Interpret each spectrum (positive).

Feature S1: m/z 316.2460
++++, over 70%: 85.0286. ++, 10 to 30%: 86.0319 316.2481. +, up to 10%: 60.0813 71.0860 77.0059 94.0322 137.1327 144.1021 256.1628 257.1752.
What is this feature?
Fragments with one fitting formula: 85.0286 C4H5O2+, 60.0813 C3H10N+. Commonly read as 85.0286 (the acylcarnitine marker), though other structures fit. RT 3.8 min.

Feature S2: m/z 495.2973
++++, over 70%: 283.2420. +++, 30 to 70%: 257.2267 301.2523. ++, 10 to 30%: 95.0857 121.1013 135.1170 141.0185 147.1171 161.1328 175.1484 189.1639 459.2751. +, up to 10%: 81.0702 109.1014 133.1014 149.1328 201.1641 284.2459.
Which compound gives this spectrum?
Tentative composition C27H43O8+. A better scan would help confirm this. (p = 0.77). RT 3.8 min.
Peak assignments: m/z 81.0702 C6H9+; m/z 95.0857 C7H11+; m/z 109.1014 C8H13+; m/z 121.1013 C9H13+; m/z 133.1014 C10H13+; m/z 135.1170 C10H15+; m/z 141.0185 C6H5O4+; m/z 147.1171 C11H15+; m/z 149.1328 C11H17+; m/z 161.1328 C12H17+; m/z 175.1484 C13H19+; m/z 189.1639 C14H21+; m/z 201.1641 C15H21+; m/z 257.2267 C19H29+; m/z 283.2420 C21H31+; m/z 301.2523 C21H33O+; m/z 459.2751 C27H39O6+ (loss of 2 H2O)
Possible structures for C27H42O8 [M+H]+ (probability): CC(=O)C1CCC2C3CCC4CC(OC5OC(C(=O)O)C(O)C(O)C5O)CCC4(C)C3CCC12C (in silico): 14%; something else: 86%

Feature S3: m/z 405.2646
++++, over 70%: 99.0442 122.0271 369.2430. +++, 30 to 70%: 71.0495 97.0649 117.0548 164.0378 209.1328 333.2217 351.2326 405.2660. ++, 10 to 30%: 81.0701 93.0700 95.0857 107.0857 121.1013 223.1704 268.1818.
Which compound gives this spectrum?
Likely formula C24H36O5 ([M+H]+, ion C24H37O5+). Class: Steroids and steroid derivatives. (p = 0.78). RT 3.8 min.
Peak assignments: m/z 71.0495 C4H7O+; m/z 81.0701 C6H9+; m/z 93.0700 C7H9+; m/z 95.0857 C7H11+; m/z 97.0649 C6H9O+; m/z 99.0442 C5H7O2+; m/z 107.0857 C8H11+; m/z 117.0548 C5H9O3+; m/z 121.1013 C9H13+; m/z 209.1328 C16H17+; m/z 223.1704 C14H23O2+; m/z 268.1818 C19H24O+•; m/z 333.2217 C24H29O+ (loss of H8O4); m/z 351.2326 C24H31O2+ (loss of 3 H2O); m/z 369.2430 C24H33O3+ (loss of 2 H2O); m/z 405.2660 C24H37O5+ precursor
Possible structures for C24H36O5 [M+H]+ (probability): 7alpha,12alpha-dihydroxy-3-oxochol-4-en-24-oate, CC(CCC(=O)O)C1CCC2C3C(O)CC4=CC(=O)CCC4(C)C3CC(O)C12C: 6%; 3alpha,12alpha-Dihydroxy-6-oxo-5beta-chol-7-en-24-oic Acid, CC(CCC(=O)O)C1CCC2C3=CC(=O)C4CC(O)CCC4(C)C3CC(O)C21C: 6%; something else: 88%

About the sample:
Species: Homo sapiens
Instrument: Q Exactive
Study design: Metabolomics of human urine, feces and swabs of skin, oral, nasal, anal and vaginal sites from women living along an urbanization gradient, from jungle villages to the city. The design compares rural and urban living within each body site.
Clinical group: healthy
Material: urine
Extract: methanol
Method: C18 positive ESI, Q Exactive
Data set: Amerindians UrbanizationGradient
Keywords: feces, urine, skin, urban
